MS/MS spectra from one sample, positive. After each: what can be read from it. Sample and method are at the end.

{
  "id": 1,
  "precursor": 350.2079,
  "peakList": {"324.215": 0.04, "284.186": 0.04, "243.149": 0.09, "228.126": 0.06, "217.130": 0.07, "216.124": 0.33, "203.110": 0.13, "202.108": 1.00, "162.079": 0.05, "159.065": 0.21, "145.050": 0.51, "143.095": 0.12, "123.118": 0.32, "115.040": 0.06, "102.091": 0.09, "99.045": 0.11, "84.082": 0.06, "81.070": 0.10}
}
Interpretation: Likely formula C18H27N3O4 ([M+H]+, ion C18H28N3O4+). This scan alone may not settle the call. Eluted at 3.2 min.
Possible structures for C18H27N3O4 [M+H]+ (probability): 0.06 Leu-Ala-Phe, CC(C)CC(N)C(=O)NC(C)C(=O)NC(Cc1ccccc1)C(=O)O; 0.06 Phe-Ala-Ile, CCC(C)C(NC(=O)C(C)NC(=O)C(N)Cc1ccccc1)C(=O)O; 0.04 Phe-Ile-Ala, CCC(C)C(NC(=O)C(N)Cc1ccccc1)C(=O)NC(C)C(=O)O; 0.04 Ala-Phe-Leu, CC(C)CC(NC(=O)C(Cc1ccccc1)NC(=O)C(C)N)C(=O)O; 0.04 Phe-Leu-Ala, CC(C)CC(NC(=O)C(N)Cc1ccccc1)C(=O)NC(C)C(=O)O; 0.76 not listed
Peak formulas, by exact mass: 284.186 = C15H26NO4+; 216.124 = C10H18NO4+; 202.108 = C9H16NO4+; 159.065 = C7H11O4+; 145.050 = C6H9O4+; 115.040 = C5H7O3+; 102.091 = C5H12NO+; 99.045 = C5H7O2+; 84.082 = C5H10N+; 81.070 = C6H9+

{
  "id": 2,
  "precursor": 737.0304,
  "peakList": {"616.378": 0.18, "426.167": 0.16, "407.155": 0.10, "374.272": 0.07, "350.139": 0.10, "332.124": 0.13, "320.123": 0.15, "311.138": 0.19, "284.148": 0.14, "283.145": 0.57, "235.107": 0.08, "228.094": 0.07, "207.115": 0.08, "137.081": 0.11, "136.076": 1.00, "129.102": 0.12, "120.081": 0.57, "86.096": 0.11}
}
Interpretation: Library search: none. No confident formula. Low-mass fragments fit 120.081 C8H10N+, 86.096 C5H12N+. Eluted at 3.8 min.

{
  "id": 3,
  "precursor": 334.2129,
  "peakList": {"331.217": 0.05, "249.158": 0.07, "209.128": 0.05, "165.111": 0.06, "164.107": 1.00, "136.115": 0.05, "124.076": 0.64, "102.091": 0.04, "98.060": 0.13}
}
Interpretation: Likely formula C18H27N3O3 ([M+H]+, ion C18H28N3O3+). Eluted at 3.0 min.
Possible structures for C18H27N3O3 [M+H]+ (probability): 0.07 O=C1CCCN1C=CCC(CCN1CCCC1=O)N1CCCC1=O (in silico); 0.03 O=C1CCCN1C1CC(N2CCCC2=O)CC(N2CCCC2=O)C1 (in silico); 0.90 not listed
Peak formulas, by exact mass: 209.128 = C11H17N2O2+; 164.107 = C10H14NO+; 124.076 = C7H10NO+; 102.091 = C5H12NO+; 98.060 = C5H8NO+

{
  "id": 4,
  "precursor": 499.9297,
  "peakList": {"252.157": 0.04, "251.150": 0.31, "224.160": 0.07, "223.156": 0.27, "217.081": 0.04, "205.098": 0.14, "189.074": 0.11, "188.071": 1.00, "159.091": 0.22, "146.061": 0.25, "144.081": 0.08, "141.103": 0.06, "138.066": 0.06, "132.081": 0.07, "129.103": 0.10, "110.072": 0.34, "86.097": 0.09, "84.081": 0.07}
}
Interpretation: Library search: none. No confident formula. Low-mass fragments fit 144.081 C10H10N+, 141.103 C7H13N2O+, 138.066 C6H8N3O+, 132.081 C9H10N+, 129.103 C6H13N2O+, 110.072 C5H8N3+, 86.097 C5H12N+, 84.081 C5H10N+. Eluted at 3.5 min.

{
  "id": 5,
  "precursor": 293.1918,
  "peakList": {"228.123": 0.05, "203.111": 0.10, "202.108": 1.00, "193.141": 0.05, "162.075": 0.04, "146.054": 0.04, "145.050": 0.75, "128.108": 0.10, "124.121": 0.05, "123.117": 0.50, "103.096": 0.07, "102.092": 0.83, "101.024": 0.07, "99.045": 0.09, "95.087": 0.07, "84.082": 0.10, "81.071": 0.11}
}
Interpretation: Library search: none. No confident formula. Low-mass fragments fit 128.108 C7H14NO+, 123.117 C9H15+, 95.087 C7H11+, 84.082 C5H10N+, 81.071 C6H9+. Eluted at 2.6 min.

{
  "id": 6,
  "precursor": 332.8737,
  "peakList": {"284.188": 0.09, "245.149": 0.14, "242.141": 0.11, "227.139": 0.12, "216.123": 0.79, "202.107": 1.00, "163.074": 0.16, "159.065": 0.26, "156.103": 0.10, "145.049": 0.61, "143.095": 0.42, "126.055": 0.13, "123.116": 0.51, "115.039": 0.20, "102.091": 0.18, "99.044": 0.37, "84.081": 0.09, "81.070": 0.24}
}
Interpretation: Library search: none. No confident formula. Low-mass fragments fit 115.039 C5H7O3+, 84.081 C5H10N+, 81.070 C6H9+. Eluted at 3.4 min.

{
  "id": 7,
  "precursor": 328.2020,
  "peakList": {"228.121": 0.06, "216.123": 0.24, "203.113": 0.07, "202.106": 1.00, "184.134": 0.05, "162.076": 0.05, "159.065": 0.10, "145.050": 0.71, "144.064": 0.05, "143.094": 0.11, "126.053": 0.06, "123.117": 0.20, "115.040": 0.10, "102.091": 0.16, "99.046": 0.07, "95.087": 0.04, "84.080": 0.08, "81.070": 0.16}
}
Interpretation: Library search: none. No confident formula. Low-mass fragments fit 123.117 C9H15+, 115.040 C5H7O3+, 84.080 C5H10N+, 81.070 C6H9+. Eluted at 3.2 min.

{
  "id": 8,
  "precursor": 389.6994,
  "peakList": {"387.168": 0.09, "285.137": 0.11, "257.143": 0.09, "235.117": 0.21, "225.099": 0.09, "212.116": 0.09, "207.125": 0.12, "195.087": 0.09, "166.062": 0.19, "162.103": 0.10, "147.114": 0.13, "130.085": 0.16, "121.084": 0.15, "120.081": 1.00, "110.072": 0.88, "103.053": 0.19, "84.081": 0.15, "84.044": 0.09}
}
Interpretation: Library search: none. No confident formula. Low-mass fragments fit 162.103 C9H12N3+, 120.081 C8H10N+, 110.072 C5H8N3+, 84.081 C5H10N+. Eluted at 3.1 min.

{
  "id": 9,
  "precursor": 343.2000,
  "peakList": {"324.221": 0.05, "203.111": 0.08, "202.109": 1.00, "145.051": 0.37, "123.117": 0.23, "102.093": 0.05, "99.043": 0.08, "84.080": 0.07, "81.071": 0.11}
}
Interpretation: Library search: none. No confident formula. Low-mass fragments fit 123.117 C9H15+, 81.071 C6H9+. Eluted at 2.9 min.

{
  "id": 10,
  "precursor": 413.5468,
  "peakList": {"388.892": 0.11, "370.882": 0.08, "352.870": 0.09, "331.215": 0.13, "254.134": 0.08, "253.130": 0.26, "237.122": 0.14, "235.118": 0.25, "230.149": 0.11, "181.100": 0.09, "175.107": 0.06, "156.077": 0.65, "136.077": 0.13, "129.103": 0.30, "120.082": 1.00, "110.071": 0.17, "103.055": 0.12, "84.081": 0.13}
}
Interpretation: Reads as inorganic or metal-containing ion. This scan alone may not settle the call. Eluted at 3.1 min.

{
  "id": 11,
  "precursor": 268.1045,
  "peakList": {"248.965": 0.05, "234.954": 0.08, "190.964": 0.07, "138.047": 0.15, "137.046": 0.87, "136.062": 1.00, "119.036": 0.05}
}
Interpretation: Tentatively Adenosine, Nc1ncnc2c1ncn2C1OC(CO)C(O)C1O (C10H13N5O4, [M+H]+). Likely class: Purine nucleosides. Eluted at 0.4 min.
Possible structures for C10H13N5O4 [M+H]+ (probability): 0.60 Adenosine, Nc1ncnc2c1ncn2C1OC(CO)C(O)C1O; 0.03 NC1(n2cnc3c(=O)[nH]cnc32)OC(CO)CC1O; 0.03 Nc1nncc2c1ncn2C1OC(CO)C(O)C1O; 0.03 2-(6-aminopurin-9-yl)-5-methoxyoxolane-3,4-diol, COC1OC(n2cnc3c(N)ncnc32)C(O)C1O; 0.31 not listed
Peak formulas, by exact mass: 137.046 = C5H5N4O+; 136.062 = C5H6N5+; 119.036 = C5H3N4+

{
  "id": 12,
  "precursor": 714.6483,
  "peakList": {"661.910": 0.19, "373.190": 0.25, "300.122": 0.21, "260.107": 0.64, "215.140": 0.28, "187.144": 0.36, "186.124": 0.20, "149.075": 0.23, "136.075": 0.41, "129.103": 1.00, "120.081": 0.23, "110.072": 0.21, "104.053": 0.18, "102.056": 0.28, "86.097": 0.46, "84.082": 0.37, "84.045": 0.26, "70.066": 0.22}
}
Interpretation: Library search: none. No confident formula. Low-mass fragments fit 129.103 C6H13N2O+, 120.081 C8H10N+, 102.056 C4H8NO2+, 86.097 C5H12N+, 84.082 C5H10N+, 84.045 C4H6NO+. Eluted at 3.9 min.

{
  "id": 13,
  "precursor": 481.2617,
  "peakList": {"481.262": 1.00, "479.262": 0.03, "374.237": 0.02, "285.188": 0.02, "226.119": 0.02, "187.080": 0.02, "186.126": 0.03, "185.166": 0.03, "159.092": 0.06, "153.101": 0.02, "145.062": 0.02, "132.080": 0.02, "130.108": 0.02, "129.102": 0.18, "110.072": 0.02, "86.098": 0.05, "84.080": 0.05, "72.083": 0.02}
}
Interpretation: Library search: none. No confident formula. Low-mass fragments fit 159.092 C10H11N2+, 145.062 C5H9N2O3+, 110.072 C5H8N3+, 84.080 C5H10N+. Eluted at 3.1 min.

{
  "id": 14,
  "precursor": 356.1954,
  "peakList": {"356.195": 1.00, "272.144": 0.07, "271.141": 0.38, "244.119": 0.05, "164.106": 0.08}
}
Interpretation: Likely formula C18H27N3O3 ([M+Na]+, ion C18H27N3NaO3+). This ion alone may not settle the call. Eluted at 3.0 min.
Peak formulas, by exact mass: 356.195 = C18H27N3NaO3+ precursor; 271.141 = C14H20N2NaO2+; 244.119 = C12H17N2NaO2+•

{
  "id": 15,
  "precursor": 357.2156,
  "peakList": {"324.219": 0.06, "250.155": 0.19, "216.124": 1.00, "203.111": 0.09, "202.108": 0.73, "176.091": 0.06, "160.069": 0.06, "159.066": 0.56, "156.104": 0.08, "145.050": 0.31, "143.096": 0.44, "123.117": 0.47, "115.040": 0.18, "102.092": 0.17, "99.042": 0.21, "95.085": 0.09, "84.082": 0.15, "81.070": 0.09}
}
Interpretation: Likely magnesium adduct ion: MgC17H34N2O2Cl+. Eluted at 3.5 min.

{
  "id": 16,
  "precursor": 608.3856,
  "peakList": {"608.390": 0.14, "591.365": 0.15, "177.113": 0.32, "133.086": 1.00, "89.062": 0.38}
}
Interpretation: [M+NH4]+ of C26H54O14, probably HO-PEG13-OH, OCCOCCOCCOCCOCCOCCOCCOCCOCCOCCOCCOCCOCCO. This scan alone may not settle the call. Eluted at 3.4 min.
Possible structures for C26H54O14 [M+NH4]+ (probability): 0.83 HO-PEG13-OH, OCCOCCOCCOCCOCCOCCOCCOCCOCCOCCOCCOCCOCCO; 0.17 not listed
Peak formulas, by exact mass: 608.390 = C26H58NO14+ precursor; 177.113 = C8H17O4+; 133.086 = C6H13O3+

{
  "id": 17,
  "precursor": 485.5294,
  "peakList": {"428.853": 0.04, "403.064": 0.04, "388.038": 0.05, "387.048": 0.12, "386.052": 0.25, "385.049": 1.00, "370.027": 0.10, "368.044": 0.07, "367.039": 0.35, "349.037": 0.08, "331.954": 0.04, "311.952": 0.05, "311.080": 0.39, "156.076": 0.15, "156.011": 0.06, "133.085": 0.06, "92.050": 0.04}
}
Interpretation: Reads as inorganic or metal-containing ion. This scan alone may not settle the call. Eluted at 3.9 min.

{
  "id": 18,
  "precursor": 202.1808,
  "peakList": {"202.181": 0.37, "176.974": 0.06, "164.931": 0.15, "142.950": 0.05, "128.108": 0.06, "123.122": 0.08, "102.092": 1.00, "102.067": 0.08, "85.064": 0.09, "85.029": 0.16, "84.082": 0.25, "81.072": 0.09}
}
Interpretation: [M+H]+ of C11H23NO2, probably 4-Hydroxy-1-(2-hydroxyethyl)-2,2,6,6-tetramethylpiperidine, CC1(C)CC(O)CC(C)(C)N1CCO. Likely class: Piperidines. Eluted at 0.3 min.
Possible structures for C11H23NO2 [M+H]+ (probability): 0.78 4-Hydroxy-1-(2-hydroxyethyl)-2,2,6,6-tetramethylpiperidine, CC1(C)CC(O)CC(C)(C)N1CCO; 0.03 1-hydroxy-2,2,6-trimethyl-6-propylpiperidin-4-ol, CCCC1(C)CC(O)CC(C)(C)N1O; 0.19 not listed
Peak formulas, by exact mass: 202.181 = C11H24NO2+ precursor; 128.108 = C7H14NO+; 102.092 = C5H12NO+; 85.064 = C5H9O+; 85.029 = C4H5O2+; 84.082 = C5H10N+ tetrahydropyridinium (piperidine type)

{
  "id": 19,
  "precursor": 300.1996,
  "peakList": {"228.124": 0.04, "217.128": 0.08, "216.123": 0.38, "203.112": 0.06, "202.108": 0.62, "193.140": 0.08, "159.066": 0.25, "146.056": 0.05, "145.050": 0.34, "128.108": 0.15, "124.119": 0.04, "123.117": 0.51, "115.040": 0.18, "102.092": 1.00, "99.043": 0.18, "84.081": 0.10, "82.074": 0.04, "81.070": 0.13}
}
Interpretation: Likely magnesium adduct ion: MgC12H31NO4Na+. Eluted at 3.0 min.

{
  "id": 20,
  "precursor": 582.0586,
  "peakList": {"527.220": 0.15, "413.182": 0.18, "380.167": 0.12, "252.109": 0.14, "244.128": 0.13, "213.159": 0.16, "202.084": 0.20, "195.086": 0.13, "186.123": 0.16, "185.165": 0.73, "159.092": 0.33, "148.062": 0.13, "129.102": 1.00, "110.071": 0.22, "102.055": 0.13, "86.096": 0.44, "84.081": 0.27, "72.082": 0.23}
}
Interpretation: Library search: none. No confident formula. Low-mass fragments fit 159.092 C10H11N2+, 148.062 C6H6N5+, 110.071 C5H8N3+, 102.055 C4H8NO2+, 86.096 C5H12N+, 84.081 C5H10N+. Eluted at 3.0 min.

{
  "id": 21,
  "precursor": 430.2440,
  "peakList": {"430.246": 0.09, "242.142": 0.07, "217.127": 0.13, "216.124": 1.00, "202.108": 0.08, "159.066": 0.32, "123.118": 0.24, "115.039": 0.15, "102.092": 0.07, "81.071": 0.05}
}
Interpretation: [M+H]+ of C21H35NO8, probably COC(=O)CCC(=O)OCCN1C(C)(C)CC(OC(=O)CCC(=O)OC)CC1(C)C. Likely class: Carboxylic acids and derivatives. Eluted at 3.4 min.
Possible structures for C21H35NO8 [M+H]+ (probability): 0.78 COC(=O)CCC(=O)OCCN1C(C)(C)CC(OC(=O)CCC(=O)OC)CC1(C)C; 0.22 not listed
Peak formulas, by exact mass: 430.246 = C21H36NO8+ precursor; 216.124 = C10H18NO4+; 202.108 = C9H16NO4+; 159.066 = C7H11O4+; 123.118 = C9H15+; 115.039 = C5H7O3+; 102.092 = C5H12NO+; 81.071 = C6H9+

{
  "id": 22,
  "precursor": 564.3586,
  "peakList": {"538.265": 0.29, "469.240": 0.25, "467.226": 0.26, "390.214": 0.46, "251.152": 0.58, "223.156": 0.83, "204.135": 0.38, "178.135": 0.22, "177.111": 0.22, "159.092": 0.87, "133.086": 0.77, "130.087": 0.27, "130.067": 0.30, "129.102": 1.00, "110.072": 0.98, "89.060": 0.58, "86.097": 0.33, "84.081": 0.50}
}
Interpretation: The ion is C24H54NO13+. This scan alone may not settle the call. Eluted at 3.3 min.

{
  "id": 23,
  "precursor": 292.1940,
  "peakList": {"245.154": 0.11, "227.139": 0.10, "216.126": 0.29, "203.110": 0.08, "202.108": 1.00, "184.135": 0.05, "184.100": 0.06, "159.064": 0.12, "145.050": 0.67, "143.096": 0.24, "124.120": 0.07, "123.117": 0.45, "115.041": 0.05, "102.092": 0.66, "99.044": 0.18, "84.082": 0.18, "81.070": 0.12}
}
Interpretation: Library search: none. No confident formula. Low-mass fragments fit 102.092 C5H12NO+, 81.070 C6H9+. Eluted at 3.2 min.

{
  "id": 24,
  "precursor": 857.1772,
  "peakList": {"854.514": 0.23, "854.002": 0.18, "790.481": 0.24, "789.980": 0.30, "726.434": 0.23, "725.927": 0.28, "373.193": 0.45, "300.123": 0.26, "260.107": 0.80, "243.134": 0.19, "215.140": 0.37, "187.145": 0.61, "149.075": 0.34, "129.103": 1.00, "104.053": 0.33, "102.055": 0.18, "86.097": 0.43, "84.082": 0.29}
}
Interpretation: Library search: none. No confident formula. Low-mass fragments fit 129.103 C6H13N2O+, 102.055 C4H8NO2+, 86.097 C5H12N+, 84.082 C5H10N+. Eluted at 3.9 min.

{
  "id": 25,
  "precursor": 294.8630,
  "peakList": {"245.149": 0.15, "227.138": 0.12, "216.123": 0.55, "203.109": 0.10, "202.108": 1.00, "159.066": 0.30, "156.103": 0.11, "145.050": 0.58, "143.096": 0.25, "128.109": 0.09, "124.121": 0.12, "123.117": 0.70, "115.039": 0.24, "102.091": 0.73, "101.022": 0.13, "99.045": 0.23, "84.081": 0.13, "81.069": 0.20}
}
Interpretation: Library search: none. No confident formula. Low-mass fragments fit 84.081 C5H10N+, 81.069 C6H9+. Eluted at 3.1 min.

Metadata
Species: Mus musculus
Mass spectrometer: impact
Preparation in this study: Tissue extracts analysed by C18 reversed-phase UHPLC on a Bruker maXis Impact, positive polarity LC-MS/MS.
Study design: Untargeted metabolomics of mouse reproductive tract tissue after vaginal colonization with GBS, Candida or Trichomonas. Tissues sampled are vagina, cervix and uterus at different days post colonization.
Method: C18 RP-UHPLC positive maXis Impact
Material: vagina
Tags: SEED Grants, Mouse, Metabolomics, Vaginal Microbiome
